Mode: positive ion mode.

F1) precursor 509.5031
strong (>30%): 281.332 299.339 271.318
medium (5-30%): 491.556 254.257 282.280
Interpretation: Ion formula C32H65N2O2+; adduct and structure open. A better scan would help confirm this. Some main peaks are unassigned, so the spectrum may be mixed. It comes off at 3247 s.

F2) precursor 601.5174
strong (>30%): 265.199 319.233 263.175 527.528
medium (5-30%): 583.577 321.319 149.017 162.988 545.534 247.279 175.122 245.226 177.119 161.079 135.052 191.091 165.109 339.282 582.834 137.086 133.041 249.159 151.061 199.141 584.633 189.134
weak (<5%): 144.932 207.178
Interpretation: Ion formula probably C39H69O4+. A better scan would help confirm this. Some main peaks are unassigned, so the spectrum may be mixed. It comes off at 3260 s.

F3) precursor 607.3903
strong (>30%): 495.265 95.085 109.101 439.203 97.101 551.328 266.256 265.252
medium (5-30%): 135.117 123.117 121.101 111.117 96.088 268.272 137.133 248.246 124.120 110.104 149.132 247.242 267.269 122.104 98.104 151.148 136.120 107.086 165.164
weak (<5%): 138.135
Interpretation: Likely formula C38H55O4P ([M+H]+, ion C38H56O4P+). It comes off at 3260 s.
Candidates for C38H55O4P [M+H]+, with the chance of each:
- CC(C)(C)c1ccc(OP(=O)(Oc2ccc(C(C)(C)C)cc2C(C)(C)C)Oc2ccc(C(C)(C)C)cc2C(C)(C)C)cc1 (in silico): 15%
- (2-tert-butylphenyl) bis(2,4-ditert-butylphenyl) phosphate, CC(C)(C)c1ccc(OP(=O)(Oc2ccccc2C(C)(C)C)Oc2ccc(C(C)(C)C)cc2C(C)(C)C)c(C(C)(C)C)c1: 6%
- not listed: 79%
Annotated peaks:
- 551.328 C34H48O4P+
- 495.265 C30H40O4P+
- 439.203 C26H32O4P+
- 267.269 C18H35O+
- 265.252 C18H33O+
- 247.242 C18H31+
- 165.164 C12H21+
- 151.148 C11H19+
- 149.132 C11H17+
- 137.133 C10H17+
- 135.117 C10H15+
- 123.117 C9H15+
- 121.101 C9H13+
- 111.117 C8H15+
- 109.101 C8H13+
- 107.086 C8H11+
- 97.101 C7H13+
- 95.085 C7H11+

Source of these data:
Organism: Homo sapiens
MS platform: LTQ Orbitrap Velos
Preparation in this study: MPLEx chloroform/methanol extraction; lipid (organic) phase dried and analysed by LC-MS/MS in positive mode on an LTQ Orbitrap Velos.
Run details: time: 12 hours; method: lipidomics, positive mode; material: Calu-3 2B4 cells; treatment: MERS-CoV delta35 mutant infection
Data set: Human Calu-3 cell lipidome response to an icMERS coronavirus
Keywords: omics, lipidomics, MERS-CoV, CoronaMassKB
